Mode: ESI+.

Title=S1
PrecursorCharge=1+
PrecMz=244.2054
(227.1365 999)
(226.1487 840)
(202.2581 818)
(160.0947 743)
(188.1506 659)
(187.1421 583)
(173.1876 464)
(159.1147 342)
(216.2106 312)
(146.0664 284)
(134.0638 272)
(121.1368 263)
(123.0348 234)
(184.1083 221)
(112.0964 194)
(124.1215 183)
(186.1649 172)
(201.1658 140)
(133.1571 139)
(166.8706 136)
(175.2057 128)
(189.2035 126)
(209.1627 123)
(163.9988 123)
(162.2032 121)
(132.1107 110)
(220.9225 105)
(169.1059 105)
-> Tentative composition C17H26N+. Much of the strong signal is not assigned to this ion. It comes off at 18.2 min.

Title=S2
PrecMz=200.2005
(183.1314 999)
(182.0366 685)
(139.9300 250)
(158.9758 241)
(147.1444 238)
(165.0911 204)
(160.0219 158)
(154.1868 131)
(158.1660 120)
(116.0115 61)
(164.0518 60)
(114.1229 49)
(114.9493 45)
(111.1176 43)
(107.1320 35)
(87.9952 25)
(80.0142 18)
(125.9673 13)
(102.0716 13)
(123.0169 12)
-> Tentative composition C12H26NO+. This scan alone may not settle the call. Much of the strong signal is not assigned to this ion. It comes off at 18.2 min.

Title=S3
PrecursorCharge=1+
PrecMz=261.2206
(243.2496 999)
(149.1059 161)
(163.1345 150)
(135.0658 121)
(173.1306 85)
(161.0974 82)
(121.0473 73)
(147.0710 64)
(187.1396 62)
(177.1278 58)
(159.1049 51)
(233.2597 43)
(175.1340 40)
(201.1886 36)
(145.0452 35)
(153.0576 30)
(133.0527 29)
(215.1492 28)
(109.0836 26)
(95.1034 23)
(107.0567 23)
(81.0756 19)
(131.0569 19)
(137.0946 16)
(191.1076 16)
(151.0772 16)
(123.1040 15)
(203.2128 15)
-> Tentative composition C18H29O+. This scan alone may not settle the call. Much of the strong signal is not assigned to this ion. It comes off at 18.2 min.

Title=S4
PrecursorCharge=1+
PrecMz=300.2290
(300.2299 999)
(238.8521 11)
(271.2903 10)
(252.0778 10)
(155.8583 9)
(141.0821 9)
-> The ion is C18H31NNaO+. This ion alone may not settle the call. It comes off at 18.2 min.

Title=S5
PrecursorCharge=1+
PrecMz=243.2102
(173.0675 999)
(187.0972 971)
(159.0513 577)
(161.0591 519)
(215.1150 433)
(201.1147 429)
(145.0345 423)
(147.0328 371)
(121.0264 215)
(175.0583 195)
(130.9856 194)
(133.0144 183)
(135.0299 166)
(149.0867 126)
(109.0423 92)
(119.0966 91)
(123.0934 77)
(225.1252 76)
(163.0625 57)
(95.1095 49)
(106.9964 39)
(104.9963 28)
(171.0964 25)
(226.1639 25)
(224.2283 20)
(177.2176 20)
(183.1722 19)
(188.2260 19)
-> Tentative composition C18H27+. This ion alone may not settle the call. Much of the strong signal is not assigned to this ion. It comes off at 18.3 min.

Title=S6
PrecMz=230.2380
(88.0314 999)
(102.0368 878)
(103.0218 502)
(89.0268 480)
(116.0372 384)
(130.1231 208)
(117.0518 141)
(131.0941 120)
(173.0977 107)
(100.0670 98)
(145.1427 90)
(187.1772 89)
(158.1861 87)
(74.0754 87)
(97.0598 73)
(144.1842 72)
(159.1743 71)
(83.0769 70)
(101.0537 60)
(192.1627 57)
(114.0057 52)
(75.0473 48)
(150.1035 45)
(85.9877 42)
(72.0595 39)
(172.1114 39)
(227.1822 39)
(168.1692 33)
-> No formula scored well. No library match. It comes off at 18.4 min.

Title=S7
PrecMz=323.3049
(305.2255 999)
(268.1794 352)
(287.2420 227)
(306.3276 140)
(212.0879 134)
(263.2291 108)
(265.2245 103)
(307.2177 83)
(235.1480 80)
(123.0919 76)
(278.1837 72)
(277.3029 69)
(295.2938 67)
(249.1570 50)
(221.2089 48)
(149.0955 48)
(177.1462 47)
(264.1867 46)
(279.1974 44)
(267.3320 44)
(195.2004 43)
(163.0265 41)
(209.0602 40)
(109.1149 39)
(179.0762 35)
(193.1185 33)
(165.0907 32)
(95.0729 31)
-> Tentative composition C20H39N2O+. This scan alone may not settle the call. Much of the strong signal is not assigned to this ion. It comes off at 18.5 min.

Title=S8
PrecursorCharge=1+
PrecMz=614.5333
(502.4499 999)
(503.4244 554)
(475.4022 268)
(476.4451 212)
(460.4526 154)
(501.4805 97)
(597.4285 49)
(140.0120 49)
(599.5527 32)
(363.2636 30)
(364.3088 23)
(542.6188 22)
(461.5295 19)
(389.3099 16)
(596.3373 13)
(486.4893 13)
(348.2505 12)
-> Likely inorganic or metal-containing ion. This scan alone may not settle the call. It comes off at 18.5 min.

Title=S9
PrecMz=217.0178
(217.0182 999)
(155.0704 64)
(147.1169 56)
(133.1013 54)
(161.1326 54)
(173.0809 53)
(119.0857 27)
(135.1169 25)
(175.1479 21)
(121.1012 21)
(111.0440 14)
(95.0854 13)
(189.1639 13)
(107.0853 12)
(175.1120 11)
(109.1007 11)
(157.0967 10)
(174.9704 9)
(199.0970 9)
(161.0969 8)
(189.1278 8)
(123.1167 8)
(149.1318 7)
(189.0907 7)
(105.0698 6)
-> Low-mass fragments fit 111.0440 C6H7O2+. No formula scored well. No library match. It comes off at 18.5 min.

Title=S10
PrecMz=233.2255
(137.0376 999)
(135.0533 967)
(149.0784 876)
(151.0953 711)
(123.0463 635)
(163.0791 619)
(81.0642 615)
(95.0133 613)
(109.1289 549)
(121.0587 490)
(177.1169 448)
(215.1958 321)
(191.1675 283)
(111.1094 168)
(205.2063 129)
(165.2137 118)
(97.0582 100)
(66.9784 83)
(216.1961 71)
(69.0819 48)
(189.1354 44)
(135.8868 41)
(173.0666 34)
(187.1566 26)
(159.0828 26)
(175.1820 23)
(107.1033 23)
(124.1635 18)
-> The ion is C17H29+. This scan alone may not settle the call. Much of the strong signal is not assigned to this ion. It comes off at 18.8 min.

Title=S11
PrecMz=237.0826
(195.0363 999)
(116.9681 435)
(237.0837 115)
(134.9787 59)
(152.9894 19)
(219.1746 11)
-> Reads as calcium adduct ion (CaC8H21O3S+). It comes off at 18.8 min.

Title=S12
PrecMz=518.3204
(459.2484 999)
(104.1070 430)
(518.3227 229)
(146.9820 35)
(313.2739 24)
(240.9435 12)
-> Probably LPC 16:0, C24H50NO7P, as [M+Na]+. It comes off at 18.9 min.
Fragment ions: m/z 104.1070 C5H14NO+ | m/z 459.2484 C21H41NaO7P+ loss of C3H9N | m/z 518.3227 precursor

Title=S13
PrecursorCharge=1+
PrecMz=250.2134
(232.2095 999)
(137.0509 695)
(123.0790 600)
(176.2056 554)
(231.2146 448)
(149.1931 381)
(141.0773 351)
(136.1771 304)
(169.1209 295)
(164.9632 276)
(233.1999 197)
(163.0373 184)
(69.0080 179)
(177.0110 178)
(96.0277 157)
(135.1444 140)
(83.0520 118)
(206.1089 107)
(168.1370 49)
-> No formula scored well. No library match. It comes off at 18.9 min.

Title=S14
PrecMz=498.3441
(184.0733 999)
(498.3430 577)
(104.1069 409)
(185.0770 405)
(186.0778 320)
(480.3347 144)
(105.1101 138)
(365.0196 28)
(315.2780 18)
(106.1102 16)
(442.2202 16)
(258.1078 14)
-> Tentative composition C24H51NO7P+. What was isolated is the M+2 isotope of that ion. It comes off at 19.0 min.

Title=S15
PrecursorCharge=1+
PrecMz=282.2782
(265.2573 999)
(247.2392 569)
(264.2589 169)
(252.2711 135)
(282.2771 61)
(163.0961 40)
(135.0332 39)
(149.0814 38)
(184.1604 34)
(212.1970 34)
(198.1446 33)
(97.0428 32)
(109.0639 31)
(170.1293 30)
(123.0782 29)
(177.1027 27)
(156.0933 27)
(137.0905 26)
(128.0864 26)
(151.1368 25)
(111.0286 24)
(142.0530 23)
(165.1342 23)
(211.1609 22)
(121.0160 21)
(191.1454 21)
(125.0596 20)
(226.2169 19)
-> Tentative composition C18H36NO+. Much of the strong signal is not assigned to this ion. It comes off at 19.1 min.

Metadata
Sample origin: Homo sapiens
Acquired on: LTQ Orbitrap Velos
Sample: time: 12 hours; material: Calu-3 2B4 cells; treatment: mock infection; method: lipidomics, positive mode
Project: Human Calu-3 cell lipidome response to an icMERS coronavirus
